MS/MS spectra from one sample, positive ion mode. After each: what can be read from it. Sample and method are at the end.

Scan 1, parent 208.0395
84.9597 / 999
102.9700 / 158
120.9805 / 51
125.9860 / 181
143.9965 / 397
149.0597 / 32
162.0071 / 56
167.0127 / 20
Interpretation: Probably not a sample metabolite as such: calcium adduct ion, CaC7H10N3O2+. Eluted at 325 s.

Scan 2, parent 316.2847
84.9593 / 54
87.0439 / 819 "C4H7O2+"
87.0848 / 57
94.9432 / 57
102.0909 / 81 "C5H12NO+"
208.0848 / 66
256.2632 / 485 "C16H34NO+"
316.2852 / 999 "precursor"
Interpretation: Ion C18H38NO3+, likely [M+H]+ of C18H37NO3; structure open. Eluted at 301 s.
Structure candidates for C18H37NO3 [M+H]+, most likely first: 2-[dodecyl(2-hydroxyethyl)amino]ethyl acetate, CCCCCCCCCCCCN(CCO)CCOC(C)=O 50%; something else 50%

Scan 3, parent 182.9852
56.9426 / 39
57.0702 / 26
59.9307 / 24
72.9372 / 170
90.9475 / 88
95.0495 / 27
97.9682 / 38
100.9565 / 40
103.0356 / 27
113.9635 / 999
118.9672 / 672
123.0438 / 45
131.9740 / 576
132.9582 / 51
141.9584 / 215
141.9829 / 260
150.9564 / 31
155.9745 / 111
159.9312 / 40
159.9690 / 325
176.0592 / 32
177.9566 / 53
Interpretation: Likely inorganic or metal-containing ion. Eluted at 311 s.

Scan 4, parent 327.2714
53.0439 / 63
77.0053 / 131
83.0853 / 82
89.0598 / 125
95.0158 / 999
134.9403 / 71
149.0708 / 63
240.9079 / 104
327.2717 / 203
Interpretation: No annotation. Eluted at 339 s.

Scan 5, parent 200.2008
57.0701 / 55 "C4H9+"
71.0855 / 35 "C5H11+"
74.0603 / 31 "C3H8NO+"
88.0757 / 128 "C4H10NO+"
102.0909 / 49 "C5H12NO+"
116.1065 / 31 "C6H14NO+"
117.9594 / 113
128.9507 / 46
135.9697 / 54
147.9367 / 23
149.9852 / 23
158.9614 / 28
177.9549 / 25
200.2003 / 999 "precursor"
Interpretation: [M+H]+ of C12H25NO; probably Dodecanamide, CCCCCCCCCCCC(N)=O or a near isomer. Class: Fatty Acyls. Eluted at 304 s.
Structure candidates for C12H25NO [M+H]+, most likely first: Dodecanamide, CCCCCCCCCCCC(N)=O 79%; something else 21%

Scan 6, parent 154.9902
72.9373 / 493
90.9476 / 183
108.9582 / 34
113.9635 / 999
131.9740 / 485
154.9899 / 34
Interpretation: Likely inorganic or metal-containing ion. Eluted at 316 s.

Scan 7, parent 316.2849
52.9564 / 45
67.9326 / 48
87.0440 / 679 "C4H7O2+"
88.0753 / 70 "C4H10NO+"
102.0911 / 112 "C5H12NO+"
130.9927 / 48
256.2630 / 463 "C16H34NO+"
316.2846 / 999 "precursor"
Interpretation: Ion C18H38NO3+, likely [M+H]+ of C18H37NO3; structure open. Eluted at 342 s.
Structure candidates for C18H37NO3 [M+H]+, most likely first: 2-[dodecyl(2-hydroxyethyl)amino]ethyl acetate, CCCCCCCCCCCCN(CCO)CCOC(C)=O 51%; something else 49%

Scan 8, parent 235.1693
57.0702 / 188 "C4H9+ from *C(C)(C)C"
57.8995 / 16
95.0852 / 29 "C7H11+"
123.0443 / 20 "C7H7O2+"
155.9316 / 17
171.8322 / 16
179.1063 / 231 "C11H15O2+ from *c1cc(C=O)cc(C(C)(C)C)c1O"
232.1107 / 16
235.1689 / 999 "precursor"
Interpretation: [M+H]+ of C15H22O2, probably 3,5-Ditert-butyl-4-hydroxybenzaldehyde, CC(C)(C)c1cc(C=O)cc(C(C)(C)C)c1O. Eluted at 315 s.
Structure candidates for C15H22O2 [M+H]+, most likely first: 3,5-Ditert-butyl-4-hydroxybenzaldehyde, CC(C)(C)c1cc(C=O)cc(C(C)(C)C)c1O 87%; 3,5-Di-tert-butylsalicylaldehyde, CC(C)(C)c1cc(C=O)c(O)c(C(C)(C)C)c1 6%; something else 7%

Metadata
Mass spectrometer: Q Exactive
Sample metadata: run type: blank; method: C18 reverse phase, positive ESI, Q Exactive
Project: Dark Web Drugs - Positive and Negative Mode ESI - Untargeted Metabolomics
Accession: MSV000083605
